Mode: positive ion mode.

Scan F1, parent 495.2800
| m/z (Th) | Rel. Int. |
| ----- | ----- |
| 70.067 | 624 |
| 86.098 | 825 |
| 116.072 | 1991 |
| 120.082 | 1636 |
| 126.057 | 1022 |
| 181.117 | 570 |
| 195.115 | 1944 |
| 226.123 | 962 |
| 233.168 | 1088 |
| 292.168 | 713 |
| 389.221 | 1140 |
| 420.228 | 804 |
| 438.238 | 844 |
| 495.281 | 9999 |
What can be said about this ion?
By mass alone: 120.082 C8H10N+, 116.072 C5H10NO2+, 86.098 C5H12N+, 70.067 C4H8N+. Often a marker: 120.082 (phenylalanine immonium), 86.098 (leucine or isoleucine immonium), 70.067 (proline immonium); isomers are possible. It comes off at 3.5 min.

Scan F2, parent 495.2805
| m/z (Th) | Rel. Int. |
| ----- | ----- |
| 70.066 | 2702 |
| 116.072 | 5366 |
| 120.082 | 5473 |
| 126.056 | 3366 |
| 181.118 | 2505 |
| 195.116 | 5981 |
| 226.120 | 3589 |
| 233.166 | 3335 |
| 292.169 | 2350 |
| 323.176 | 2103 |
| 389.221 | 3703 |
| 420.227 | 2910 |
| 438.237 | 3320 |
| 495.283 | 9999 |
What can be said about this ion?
By mass alone: 126.056 C6H8NO2+, 120.082 C8H10N+, 116.072 C5H10NO2+, 70.066 C4H8N+. Often a marker: 120.082 (phenylalanine immonium), 70.066 (proline immonium); isomers are possible. It comes off at 3.5 min.

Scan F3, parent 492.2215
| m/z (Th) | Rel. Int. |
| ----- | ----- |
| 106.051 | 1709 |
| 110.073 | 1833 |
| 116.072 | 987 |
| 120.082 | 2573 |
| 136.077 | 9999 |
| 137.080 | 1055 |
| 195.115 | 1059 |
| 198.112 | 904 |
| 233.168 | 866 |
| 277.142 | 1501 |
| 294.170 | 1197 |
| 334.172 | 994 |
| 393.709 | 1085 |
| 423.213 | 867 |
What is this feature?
By mass alone: 136.077 C8H10NO+, 120.082 C8H10N+, 116.072 C5H10NO2+. Often a marker: 136.077 (tyrosine immonium), 120.082 (phenylalanine immonium); isomers are possible. It comes off at 3.6 min.

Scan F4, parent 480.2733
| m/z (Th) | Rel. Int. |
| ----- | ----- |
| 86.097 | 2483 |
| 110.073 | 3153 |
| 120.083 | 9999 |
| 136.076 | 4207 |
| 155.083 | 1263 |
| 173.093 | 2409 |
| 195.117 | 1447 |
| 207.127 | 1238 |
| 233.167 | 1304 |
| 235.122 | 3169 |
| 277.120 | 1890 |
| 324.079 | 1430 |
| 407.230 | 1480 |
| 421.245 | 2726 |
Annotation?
By mass alone: 120.083 C8H10N+, 86.097 C5H12N+. Often a marker: 120.083 (phenylalanine immonium), 86.097 (leucine or isoleucine immonium); isomers are possible. It comes off at 3.6 min.

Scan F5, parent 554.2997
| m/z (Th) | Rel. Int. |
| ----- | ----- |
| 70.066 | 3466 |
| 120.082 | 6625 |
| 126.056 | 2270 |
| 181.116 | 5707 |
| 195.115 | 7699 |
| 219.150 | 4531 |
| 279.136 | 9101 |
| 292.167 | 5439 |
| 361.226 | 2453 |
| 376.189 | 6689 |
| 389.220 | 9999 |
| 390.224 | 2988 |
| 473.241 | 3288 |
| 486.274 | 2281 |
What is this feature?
By mass alone: 120.082 C8H10N+, 70.066 C4H8N+. Often a marker: 120.082 (phenylalanine immonium), 70.066 (proline immonium); isomers are possible. It comes off at 3.7 min.

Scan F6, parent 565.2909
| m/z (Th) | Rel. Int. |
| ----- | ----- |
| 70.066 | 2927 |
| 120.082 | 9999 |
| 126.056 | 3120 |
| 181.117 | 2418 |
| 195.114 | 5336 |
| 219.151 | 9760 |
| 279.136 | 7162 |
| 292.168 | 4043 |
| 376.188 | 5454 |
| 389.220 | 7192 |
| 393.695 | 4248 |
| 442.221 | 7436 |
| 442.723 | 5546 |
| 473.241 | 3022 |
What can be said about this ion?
By mass alone: 126.056 C6H8NO2+, 120.082 C8H10N+, 70.066 C4H8N+. Often a marker: 120.082 (phenylalanine immonium), 70.066 (proline immonium); isomers are possible. It comes off at 3.7 min.

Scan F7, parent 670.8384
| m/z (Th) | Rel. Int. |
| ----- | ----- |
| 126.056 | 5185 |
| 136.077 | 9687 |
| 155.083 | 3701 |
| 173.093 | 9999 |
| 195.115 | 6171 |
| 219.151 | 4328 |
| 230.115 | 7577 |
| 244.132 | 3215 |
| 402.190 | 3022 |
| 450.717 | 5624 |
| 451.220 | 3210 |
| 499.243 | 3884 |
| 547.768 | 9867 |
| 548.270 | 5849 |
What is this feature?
Not annotated. It comes off at 3.7 min.

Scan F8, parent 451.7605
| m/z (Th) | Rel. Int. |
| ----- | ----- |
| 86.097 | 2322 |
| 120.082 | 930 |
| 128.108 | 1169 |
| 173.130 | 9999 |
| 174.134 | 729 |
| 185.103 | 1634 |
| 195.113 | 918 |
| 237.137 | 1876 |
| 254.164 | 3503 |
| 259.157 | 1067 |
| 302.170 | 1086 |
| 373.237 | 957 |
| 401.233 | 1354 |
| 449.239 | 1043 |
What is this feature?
By mass alone: 128.108 C7H14NO+, 120.082 C8H10N+, 86.097 C5H12N+. Often a marker: 86.097 (leucine or isoleucine immonium); isomers are possible. It comes off at 3.7 min.

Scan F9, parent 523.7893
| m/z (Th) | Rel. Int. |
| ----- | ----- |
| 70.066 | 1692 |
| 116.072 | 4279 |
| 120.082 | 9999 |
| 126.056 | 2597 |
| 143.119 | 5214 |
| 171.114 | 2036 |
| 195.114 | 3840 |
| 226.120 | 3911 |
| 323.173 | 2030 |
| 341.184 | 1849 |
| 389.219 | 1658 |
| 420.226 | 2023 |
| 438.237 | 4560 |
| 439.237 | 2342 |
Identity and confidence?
By mass alone: 126.056 C6H8NO2+, 120.082 C8H10N+, 116.072 C5H10NO2+, 70.066 C4H8N+. Often a marker: 120.082 (phenylalanine immonium), 70.066 (proline immonium); isomers are possible. It comes off at 3.8 min.

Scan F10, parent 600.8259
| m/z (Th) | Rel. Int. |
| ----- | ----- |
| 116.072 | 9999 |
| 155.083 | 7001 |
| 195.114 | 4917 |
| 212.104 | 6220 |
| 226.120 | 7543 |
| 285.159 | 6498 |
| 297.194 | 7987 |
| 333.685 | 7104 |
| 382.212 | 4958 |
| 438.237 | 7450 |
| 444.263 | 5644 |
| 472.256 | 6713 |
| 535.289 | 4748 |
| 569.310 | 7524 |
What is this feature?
By mass alone: 116.072 C5H10NO2+. It comes off at 3.8 min.

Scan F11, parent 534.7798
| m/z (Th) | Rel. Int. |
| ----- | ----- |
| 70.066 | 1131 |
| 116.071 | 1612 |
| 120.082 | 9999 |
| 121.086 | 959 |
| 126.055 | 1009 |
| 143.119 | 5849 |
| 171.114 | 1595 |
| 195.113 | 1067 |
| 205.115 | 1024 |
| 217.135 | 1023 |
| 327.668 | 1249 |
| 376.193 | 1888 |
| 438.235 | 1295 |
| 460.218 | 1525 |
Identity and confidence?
By mass alone: 120.082 C8H10N+, 116.071 C5H10NO2+, 70.066 C4H8N+. Often a marker: 120.082 (phenylalanine immonium); isomers are possible. It comes off at 3.8 min.

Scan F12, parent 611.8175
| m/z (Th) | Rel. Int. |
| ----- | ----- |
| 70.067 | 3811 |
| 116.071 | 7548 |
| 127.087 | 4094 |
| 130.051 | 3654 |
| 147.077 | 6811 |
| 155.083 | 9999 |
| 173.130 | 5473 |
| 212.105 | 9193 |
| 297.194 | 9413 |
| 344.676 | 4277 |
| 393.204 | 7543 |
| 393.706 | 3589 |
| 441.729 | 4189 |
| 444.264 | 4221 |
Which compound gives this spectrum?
By mass alone: 130.051 C5H8NO3+, 116.071 C5H10NO2+, 70.067 C4H8N+. Often a marker: 70.067 (proline immonium); isomers are possible. It comes off at 3.8 min.

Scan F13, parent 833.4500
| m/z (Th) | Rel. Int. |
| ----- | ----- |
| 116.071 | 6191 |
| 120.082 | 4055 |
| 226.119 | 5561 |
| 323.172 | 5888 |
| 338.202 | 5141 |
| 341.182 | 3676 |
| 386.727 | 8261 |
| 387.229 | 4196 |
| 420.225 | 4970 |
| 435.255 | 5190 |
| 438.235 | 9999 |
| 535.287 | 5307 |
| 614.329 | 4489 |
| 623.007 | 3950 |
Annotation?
By mass alone: 120.082 C8H10N+, 116.071 C5H10NO2+. Often a marker: 120.082 (phenylalanine immonium); isomers are possible. It comes off at 4.0 min.

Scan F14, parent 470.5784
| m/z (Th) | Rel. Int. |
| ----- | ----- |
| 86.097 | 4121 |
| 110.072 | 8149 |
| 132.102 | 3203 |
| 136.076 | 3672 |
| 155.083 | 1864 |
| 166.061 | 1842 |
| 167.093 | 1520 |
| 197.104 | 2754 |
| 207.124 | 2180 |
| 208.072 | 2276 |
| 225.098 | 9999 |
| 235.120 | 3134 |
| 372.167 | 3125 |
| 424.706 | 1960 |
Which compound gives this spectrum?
By mass alone: 86.097 C5H12N+. Often a marker: 86.097 (leucine or isoleucine immonium); isomers are possible. It comes off at 4.0 min.

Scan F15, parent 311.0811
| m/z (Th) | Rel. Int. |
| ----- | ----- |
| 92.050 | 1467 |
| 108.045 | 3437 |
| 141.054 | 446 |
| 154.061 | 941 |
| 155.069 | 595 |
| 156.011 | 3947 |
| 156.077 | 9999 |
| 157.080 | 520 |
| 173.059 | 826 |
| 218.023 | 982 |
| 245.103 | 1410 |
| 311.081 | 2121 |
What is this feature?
Likely Sulfadimethoxine, COc1cc(NS(=O)(=O)c2ccc(N)cc2)nc(OC)n1 (C12H14N4O4S, [M+H]+). Likely class: Benzene and substituted derivatives. It comes off at 4.1 min.
Possible structures for C12H14N4O4S [M+H]+ (probability): 79% Sulfadimethoxine, COc1cc(NS(=O)(=O)c2ccc(N)cc2)nc(OC)n1 | 9% sulphamoprine, COc1cc(OC)nc(NS(=O)(=O)c2ccc(N)cc2)n1 | 5% Sulfadoxine, COc1ncnc(NS(=O)(=O)c2ccc(N)cc2)c1OC | 7% something else
Annotated peaks: 311.081 C12H15N4O4S+ (precursor) | 245.103 C12H13N4O2+ (loss of H2O2S) | 218.023 C6H8N3O4S+ (piece *S(=O)(=O)Nc1cc(OC)nc(OC)n1) | 156.077 C6H10N3O2+ (piece *Nc1cc(OC)nc(OC)n1) | 156.011 C6H6NO2S+ (piece *S(=O)(=O)c1ccc(N)cc1) | 154.061 C6H8N3O2+ (piece *Nc1cc(OC)nc(OC)n1) | 108.045 C6H6NO+ | 92.050 C6H6N+ (piece *c1ccc(N)cc1)

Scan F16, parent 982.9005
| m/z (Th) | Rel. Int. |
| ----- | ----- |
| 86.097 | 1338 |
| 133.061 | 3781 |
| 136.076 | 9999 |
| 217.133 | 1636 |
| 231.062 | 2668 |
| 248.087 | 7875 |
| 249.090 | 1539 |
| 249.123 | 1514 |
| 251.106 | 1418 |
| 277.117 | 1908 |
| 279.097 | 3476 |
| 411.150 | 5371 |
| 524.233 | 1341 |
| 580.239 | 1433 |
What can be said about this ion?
By mass alone: 86.097 C5H12N+. It comes off at 4.2 min.

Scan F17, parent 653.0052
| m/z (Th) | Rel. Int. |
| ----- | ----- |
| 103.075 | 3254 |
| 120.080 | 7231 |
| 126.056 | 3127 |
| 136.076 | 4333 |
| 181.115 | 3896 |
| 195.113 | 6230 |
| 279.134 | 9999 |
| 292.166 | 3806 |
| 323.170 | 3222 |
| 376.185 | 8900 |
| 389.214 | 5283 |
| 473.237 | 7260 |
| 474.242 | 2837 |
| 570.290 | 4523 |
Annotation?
Not annotated. It comes off at 4.2 min.

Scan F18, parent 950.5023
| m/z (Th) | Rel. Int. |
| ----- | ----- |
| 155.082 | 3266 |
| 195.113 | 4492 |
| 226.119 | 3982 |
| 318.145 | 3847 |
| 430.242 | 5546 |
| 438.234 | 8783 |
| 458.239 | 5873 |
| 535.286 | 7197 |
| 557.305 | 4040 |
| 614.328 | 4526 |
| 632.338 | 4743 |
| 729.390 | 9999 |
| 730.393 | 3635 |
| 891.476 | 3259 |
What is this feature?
Not annotated. It comes off at 4.3 min.

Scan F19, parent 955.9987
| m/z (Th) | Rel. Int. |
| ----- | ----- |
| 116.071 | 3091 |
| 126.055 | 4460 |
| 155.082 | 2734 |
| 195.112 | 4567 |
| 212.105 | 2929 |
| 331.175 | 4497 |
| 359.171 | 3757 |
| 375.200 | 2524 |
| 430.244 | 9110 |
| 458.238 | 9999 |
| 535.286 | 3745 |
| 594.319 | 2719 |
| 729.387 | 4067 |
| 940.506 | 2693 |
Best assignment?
By mass alone: 116.071 C5H10NO2+. It comes off at 4.3 min.

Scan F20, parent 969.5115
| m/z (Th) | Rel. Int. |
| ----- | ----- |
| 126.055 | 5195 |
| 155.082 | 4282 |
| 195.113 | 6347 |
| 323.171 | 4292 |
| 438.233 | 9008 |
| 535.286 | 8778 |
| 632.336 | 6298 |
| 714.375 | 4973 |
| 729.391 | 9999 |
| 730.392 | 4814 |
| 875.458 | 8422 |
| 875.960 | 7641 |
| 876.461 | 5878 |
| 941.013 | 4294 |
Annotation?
No annotation. It comes off at 4.5 min.

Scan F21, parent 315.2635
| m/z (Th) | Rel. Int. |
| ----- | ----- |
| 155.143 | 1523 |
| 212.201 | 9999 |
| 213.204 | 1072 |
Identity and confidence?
Tentatively 2-[3-(decanoylamino)propyl-dimethylazaniumyl]acetate, CCCCCCCCCC(=O)NCCC[N+](C)(C)CC(=O)[O-] (C17H34N2O3, [M+H]+). It comes off at 4.7 min.
Possible structures for C17H34N2O3 [M+H]+ (probability): 54% 2-[3-(decanoylamino)propyl-dimethylazaniumyl]acetate, CCCCCCCCCC(=O)NCCC[N+](C)(C)CC(=O)[O-] | 46% something else
Annotated peaks: 212.201 C13H26NO+ | 155.143 C10H19O+

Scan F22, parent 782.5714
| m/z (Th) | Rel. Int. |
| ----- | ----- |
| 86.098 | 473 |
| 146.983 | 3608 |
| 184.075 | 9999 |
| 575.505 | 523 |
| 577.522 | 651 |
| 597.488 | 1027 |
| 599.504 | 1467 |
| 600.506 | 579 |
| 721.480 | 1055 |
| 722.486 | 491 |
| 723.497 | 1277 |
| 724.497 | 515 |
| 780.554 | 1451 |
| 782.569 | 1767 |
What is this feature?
Best ion formula, uncertain: C44H81NO8P+. Likely class: Glycerophospholipids. It comes off at 9.0 min.
Annotated peaks: 782.569 C44H81NO8P+ (precursor) | 724.497 C40H71NO8P+ (loss of C4H10) | 723.497 C41H72O8P+ (loss of C3H9N) | 599.504 C39H67O4+ | 577.522 C37H69O4+ | 575.505 C37H67O4+ | 184.075 C5H15NO4P+ | 86.098 C5H12N+

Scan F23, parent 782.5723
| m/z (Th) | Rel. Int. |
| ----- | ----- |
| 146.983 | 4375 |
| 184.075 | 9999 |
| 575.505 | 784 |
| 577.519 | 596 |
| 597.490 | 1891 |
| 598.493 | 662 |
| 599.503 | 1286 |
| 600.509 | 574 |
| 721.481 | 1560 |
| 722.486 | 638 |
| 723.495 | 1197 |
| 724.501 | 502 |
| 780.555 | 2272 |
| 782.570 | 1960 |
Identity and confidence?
Best ion formula, uncertain: C42H82NNaO8P+. Likely class: Glycerophospholipids. It comes off at 9.0 min.
Annotated peaks: 782.570 C42H82NNaO8P+ (precursor) | 723.495 C39H73NaO8P+ (loss of C3H9N) | 146.983 C2H5NaO4P+

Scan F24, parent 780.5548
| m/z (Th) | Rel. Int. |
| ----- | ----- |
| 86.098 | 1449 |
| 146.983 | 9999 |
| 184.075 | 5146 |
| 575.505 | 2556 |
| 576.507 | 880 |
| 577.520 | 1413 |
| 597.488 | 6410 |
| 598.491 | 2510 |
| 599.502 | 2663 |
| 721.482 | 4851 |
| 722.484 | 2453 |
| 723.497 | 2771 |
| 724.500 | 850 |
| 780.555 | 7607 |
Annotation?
Tentatively the lipid PC 34:2 (C42H80NO8P, [M+Na]+). It comes off at 9.1 min.
Annotated peaks: 780.555 C42H80NNaO8P+ (precursor) | 723.497 C39H73NaO8P+ (loss of C3H7N) | 722.484 C39H72NaO8P+• | 721.482 C39H71NaO8P+ (loss of C3H9N) | 146.983 C2H5NaO4P+ | 86.098 C5H12N+

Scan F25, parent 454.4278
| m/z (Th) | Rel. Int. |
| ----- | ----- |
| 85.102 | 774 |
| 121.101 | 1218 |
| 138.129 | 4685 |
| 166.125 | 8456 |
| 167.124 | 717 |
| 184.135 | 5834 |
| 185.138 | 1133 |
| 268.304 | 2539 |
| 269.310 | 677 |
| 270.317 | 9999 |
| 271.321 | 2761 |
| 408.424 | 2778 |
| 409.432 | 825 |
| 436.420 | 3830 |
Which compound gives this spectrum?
Tentatively 10-(octadecylamino)-10-oxodecanoic acid, CCCCCCCCCCCCCCCCCCNC(=O)CCCCCCCCC(=O)O or a related isomer (C28H55NO3, [M+H]+). Likely class: Fatty Acyls. It comes off at 9.2 min.
Possible structures for C28H55NO3 [M+H]+ (probability): 69% 10-(octadecylamino)-10-oxodecanoic acid, CCCCCCCCCCCCCCCCCCNC(=O)CCCCCCCCC(=O)O | 31% something else
Annotated peaks: 436.420 C28H54NO2+ (loss of H2O) | 408.424 C27H54NO+ (loss of CH2O2) | 270.317 C18H40N+ | 184.135 C10H18NO2+ | 138.129 C9H16N+ | 121.101 C9H13+ | 85.102 C6H13+

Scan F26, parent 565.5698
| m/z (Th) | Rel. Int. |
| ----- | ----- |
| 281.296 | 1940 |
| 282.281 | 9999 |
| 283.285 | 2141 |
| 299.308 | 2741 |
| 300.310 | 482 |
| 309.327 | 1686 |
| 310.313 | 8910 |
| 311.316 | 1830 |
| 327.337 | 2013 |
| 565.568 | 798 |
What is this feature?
Likely N-[2-(hexadecanoylamino)ethyl]octadecanamide, CCCCCCCCCCCCCCCCCC(=O)NCCNC(=O)CCCCCCCCCCCCCCC or a close isomer (C36H72N2O2, [M+H]+). Likely class: Fatty Acyls. It comes off at 9.8 min.
Possible structures for C36H72N2O2 [M+H]+ (probability): 73% N-[2-(hexadecanoylamino)ethyl]octadecanamide, CCCCCCCCCCCCCCCCCC(=O)NCCNC(=O)CCCCCCCCCCCCCCC | 27% something else
Annotated peaks: 565.568 C36H73N2O2+ (precursor) | 327.337 C20H43N2O+ | 310.313 C20H40NO+ | 309.327 C20H41N2+ | 299.308 C18H39N2O+ | 282.281 C18H36NO+ | 281.296 C18H37N2+

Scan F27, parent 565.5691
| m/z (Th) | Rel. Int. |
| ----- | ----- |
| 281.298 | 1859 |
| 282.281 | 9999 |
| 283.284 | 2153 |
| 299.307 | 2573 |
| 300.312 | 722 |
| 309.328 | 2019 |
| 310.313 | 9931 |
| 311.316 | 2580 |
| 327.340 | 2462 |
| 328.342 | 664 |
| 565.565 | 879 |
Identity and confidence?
Likely N-[2-(hexadecanoylamino)ethyl]octadecanamide, CCCCCCCCCCCCCCCCCC(=O)NCCNC(=O)CCCCCCCCCCCCCCC or a close isomer (C36H72N2O2, [M+H]+). It comes off at 9.8 min.
Possible structures for C36H72N2O2 [M+H]+ (probability): 73% N-[2-(hexadecanoylamino)ethyl]octadecanamide, CCCCCCCCCCCCCCCCCC(=O)NCCNC(=O)CCCCCCCCCCCCCCC | 27% something else
Annotated peaks: 565.565 C36H73N2O2+ (precursor) | 327.340 C20H43N2O+ | 310.313 C20H40NO+ | 309.328 C20H41N2+ | 299.307 C18H39N2O+ | 282.281 C18H36NO+ | 281.298 C18H37N2+

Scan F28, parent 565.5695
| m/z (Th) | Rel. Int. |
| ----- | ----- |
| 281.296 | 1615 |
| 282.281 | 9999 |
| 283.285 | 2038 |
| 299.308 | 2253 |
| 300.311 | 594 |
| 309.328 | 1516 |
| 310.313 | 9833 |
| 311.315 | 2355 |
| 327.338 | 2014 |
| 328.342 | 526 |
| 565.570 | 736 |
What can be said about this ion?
Likely N-[2-(hexadecanoylamino)ethyl]octadecanamide, CCCCCCCCCCCCCCCCCC(=O)NCCNC(=O)CCCCCCCCCCCCCCC or a close isomer (C36H72N2O2, [M+H]+). It comes off at 9.9 min.
Possible structures for C36H72N2O2 [M+H]+ (probability): 73% N-[2-(hexadecanoylamino)ethyl]octadecanamide, CCCCCCCCCCCCCCCCCC(=O)NCCNC(=O)CCCCCCCCCCCCCCC | 27% something else
Annotated peaks: 565.570 C36H73N2O2+ (precursor) | 327.338 C20H43N2O+ | 310.313 C20H40NO+ | 309.328 C20H41N2+ | 299.308 C18H39N2O+ | 282.281 C18H36NO+ | 281.296 C18H37N2+

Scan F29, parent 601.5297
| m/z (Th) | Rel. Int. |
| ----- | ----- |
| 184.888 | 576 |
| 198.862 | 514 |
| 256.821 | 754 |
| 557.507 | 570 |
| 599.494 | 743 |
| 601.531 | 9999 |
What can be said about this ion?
Likely inorganic or metal-containing ion. This scan alone may not settle the call. It comes off at 10.1 min.

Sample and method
Organism or sample type: Homo sapiens
MS platform: maXis
Sample metadata: time: time point 3; material: saliva; extract: methanol
Title: SEED - Saliva Metabolomics
Repository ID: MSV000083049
